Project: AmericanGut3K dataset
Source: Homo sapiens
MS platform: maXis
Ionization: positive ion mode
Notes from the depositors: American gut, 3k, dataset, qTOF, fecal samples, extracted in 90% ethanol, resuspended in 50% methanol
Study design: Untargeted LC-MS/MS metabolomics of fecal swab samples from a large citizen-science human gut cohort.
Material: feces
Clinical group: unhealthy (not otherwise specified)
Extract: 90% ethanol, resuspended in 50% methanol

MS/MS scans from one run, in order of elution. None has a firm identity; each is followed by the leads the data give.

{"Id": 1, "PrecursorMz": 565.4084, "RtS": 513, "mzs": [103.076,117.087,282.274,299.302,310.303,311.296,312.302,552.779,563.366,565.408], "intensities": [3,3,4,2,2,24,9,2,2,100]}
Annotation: Best ion formula, uncertain: C33H57O7+.

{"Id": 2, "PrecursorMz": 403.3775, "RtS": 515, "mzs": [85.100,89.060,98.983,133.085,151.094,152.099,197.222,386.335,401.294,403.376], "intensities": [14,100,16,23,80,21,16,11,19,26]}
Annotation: Likely formula C24H50O4 ([M+H]+, ion C24H51O4+). Some main peaks are unassigned, so the spectrum may be mixed.

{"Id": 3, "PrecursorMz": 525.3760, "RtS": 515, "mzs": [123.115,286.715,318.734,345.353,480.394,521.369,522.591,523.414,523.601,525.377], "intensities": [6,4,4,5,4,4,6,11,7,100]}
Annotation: Best ion formula, uncertain: C28H54NaO7+. Another ion of the same compound would help confirm this.

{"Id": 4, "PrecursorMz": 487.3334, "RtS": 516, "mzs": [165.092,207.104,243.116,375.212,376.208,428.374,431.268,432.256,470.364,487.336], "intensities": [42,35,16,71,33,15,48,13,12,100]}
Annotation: Neutral losses: C4H8 to 431.268. Formula: undetermined. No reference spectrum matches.

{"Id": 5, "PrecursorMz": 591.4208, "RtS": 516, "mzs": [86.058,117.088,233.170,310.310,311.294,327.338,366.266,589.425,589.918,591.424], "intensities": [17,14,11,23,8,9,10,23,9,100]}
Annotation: Formula: undetermined. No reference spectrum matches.

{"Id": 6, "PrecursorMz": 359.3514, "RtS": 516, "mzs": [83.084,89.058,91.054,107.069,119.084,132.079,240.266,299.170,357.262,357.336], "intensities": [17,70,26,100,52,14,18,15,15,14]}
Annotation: Best ion formula, uncertain: C22H47O3+. A better scan would help confirm this.

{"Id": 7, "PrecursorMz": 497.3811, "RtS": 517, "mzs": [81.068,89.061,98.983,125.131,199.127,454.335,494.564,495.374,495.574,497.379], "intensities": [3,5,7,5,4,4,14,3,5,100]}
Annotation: Formula: undetermined. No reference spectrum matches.

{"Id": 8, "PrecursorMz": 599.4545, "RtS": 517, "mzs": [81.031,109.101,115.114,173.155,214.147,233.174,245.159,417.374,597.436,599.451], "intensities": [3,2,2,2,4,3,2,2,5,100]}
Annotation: Best ion formula, uncertain: C34H63O8+. A better scan would help confirm this.

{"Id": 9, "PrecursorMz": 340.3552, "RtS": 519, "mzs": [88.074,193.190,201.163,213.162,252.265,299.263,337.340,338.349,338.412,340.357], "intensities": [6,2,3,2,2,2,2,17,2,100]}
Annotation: Best ion formula, uncertain: C22H46NO+. A better scan would help confirm this.

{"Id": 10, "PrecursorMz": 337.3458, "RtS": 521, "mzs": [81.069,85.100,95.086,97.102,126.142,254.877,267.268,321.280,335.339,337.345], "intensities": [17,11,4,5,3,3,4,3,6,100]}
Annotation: Best ion formula, uncertain: C23H45O+.

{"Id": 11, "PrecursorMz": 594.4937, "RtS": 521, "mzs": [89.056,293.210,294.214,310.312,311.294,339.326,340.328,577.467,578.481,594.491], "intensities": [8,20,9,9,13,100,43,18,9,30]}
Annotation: Likely formula C32H64O8 ([M+NH4]+, ion C32H68NO8+).

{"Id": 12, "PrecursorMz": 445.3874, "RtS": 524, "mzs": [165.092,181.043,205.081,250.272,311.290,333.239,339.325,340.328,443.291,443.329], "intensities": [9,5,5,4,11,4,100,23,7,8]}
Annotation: Best ion formula, uncertain: C26H53O5+. A better scan would help confirm this. Confidence 0.77.
Annotated peaks: m/z 339.325 C22H43O2+

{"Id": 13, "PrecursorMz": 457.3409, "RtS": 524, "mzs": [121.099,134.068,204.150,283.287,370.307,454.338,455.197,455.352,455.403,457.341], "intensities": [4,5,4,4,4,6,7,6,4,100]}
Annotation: Best ion formula, uncertain: C28H45N2O3+. A better scan would help confirm this.

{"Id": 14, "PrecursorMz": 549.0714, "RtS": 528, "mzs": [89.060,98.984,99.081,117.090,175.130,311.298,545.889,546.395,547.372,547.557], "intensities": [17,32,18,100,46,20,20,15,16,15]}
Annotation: Fragments with one fitting formula: 99.081 C6H11O+, 89.060 C4H9O2+. Formula: undetermined. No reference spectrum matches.

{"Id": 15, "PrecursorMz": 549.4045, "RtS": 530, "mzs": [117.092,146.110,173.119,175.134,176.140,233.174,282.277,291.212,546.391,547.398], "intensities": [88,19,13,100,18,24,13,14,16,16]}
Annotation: Formula: undetermined. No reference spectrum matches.

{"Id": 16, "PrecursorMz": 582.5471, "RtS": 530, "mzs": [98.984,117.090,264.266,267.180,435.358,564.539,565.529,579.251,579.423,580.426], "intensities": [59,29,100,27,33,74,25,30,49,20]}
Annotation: Probably Cer 36:1;O3, C36H71NO4, as [M+H]+.

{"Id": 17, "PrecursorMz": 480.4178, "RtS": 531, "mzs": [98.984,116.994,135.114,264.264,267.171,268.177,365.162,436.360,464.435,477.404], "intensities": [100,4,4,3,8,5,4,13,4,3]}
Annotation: Likely formula C26H55O4P ([M+NH4]+, ion C26H59NO4P+). Confidence 0.77.
Annotated peaks: m/z 267.171 C12H28O4P+; m/z 98.984 H4O4P+
Chance of each structure for C26H55O4P [M+NH4]+: didodecyl ethyl phosphate, CCCCCCCCCCCCOP(=O)(OCC)OCCCCCCCCCCCC 30%; not listed 70%

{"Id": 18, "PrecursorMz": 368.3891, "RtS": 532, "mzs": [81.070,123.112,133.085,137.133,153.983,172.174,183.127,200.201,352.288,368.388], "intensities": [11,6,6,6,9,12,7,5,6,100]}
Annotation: Best ion formula, uncertain: C24H50NO+.

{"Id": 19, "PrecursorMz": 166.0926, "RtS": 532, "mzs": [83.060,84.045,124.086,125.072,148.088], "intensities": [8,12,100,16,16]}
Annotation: Formula: undetermined. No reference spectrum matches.

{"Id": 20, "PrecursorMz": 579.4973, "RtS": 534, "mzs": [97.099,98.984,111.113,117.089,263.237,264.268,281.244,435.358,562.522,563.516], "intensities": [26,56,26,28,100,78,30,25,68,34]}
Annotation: Best ion formula, uncertain: C36H67O5+. Some main peaks are unassigned, so the spectrum may be mixed.

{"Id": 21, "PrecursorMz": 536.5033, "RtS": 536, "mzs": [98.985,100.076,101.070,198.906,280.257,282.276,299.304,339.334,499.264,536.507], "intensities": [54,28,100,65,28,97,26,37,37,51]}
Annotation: Fragments with one fitting formula: 101.070 C4H9N2O+. Formula: undetermined. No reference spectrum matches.

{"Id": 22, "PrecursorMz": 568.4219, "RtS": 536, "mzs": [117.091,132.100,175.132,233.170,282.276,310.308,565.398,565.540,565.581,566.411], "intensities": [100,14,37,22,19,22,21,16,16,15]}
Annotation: Best ion formula, uncertain: C32H58NO7+. A better scan would help confirm this. Confidence 0.75.
Annotated peaks: m/z 310.308 C20H40NO+; m/z 282.276 C18H36NO+; m/z 175.132 C9H19O3+; m/z 132.100 C6H14NO2+; m/z 117.091 C6H13O2+

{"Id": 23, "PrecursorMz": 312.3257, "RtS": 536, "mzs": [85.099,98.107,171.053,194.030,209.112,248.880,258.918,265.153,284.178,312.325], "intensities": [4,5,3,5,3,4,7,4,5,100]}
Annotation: Best ion formula, uncertain: C20H42NO+. A better scan would help confirm this.

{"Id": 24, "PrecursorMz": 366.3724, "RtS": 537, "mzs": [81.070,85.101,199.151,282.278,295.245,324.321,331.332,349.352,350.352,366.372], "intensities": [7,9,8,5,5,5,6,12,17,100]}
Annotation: A weak lead: FA 24:1 amide, C24H47NO, [M+H]+.

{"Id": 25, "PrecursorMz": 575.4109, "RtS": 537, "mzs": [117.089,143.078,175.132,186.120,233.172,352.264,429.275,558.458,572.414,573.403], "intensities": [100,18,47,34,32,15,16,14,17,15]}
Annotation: Formula: undetermined. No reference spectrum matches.

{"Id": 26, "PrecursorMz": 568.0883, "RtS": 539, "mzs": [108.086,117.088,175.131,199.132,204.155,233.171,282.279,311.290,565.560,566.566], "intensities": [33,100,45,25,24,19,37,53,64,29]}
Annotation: Formula: undetermined. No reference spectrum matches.

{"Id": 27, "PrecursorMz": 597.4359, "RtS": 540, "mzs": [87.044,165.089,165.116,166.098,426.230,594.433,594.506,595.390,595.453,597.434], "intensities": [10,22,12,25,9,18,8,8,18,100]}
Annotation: Best ion formula, uncertain: C34H61O8+.

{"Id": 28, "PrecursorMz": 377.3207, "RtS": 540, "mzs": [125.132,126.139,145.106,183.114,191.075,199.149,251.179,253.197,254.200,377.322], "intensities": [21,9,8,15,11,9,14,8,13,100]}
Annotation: Fragments with one fitting formula: 125.132 C9H17+. Formula: undetermined. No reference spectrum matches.

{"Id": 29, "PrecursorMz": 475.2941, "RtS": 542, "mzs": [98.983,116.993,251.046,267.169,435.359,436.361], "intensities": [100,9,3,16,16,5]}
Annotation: Best ion formula, uncertain: C28H44O4P+. A better scan would help confirm this. Confidence 0.86.
Annotated peaks: m/z 267.169 C12H28O4P+; m/z 98.983 H4O4P+
Chance of each structure for C28H43O4P [M+H]+: CC(C)(C)CC(C)(C)c1ccc(OP(=O)(O)Oc2ccc(C(C)(C)CC(C)(C)C)cc2)cc1 12%; bis(2,4-ditert-butylphenyl) hydrogen phosphate, CC(C)(C)c1ccc(OP(=O)(O)Oc2ccc(C(C)(C)C)cc2C(C)(C)C)c(C(C)(C)C)c1 4%; not listed 84%

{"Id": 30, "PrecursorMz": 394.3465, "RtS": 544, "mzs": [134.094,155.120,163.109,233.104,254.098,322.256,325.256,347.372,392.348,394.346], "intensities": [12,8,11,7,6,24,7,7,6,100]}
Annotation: Best ion formula, uncertain: C28H44N+.
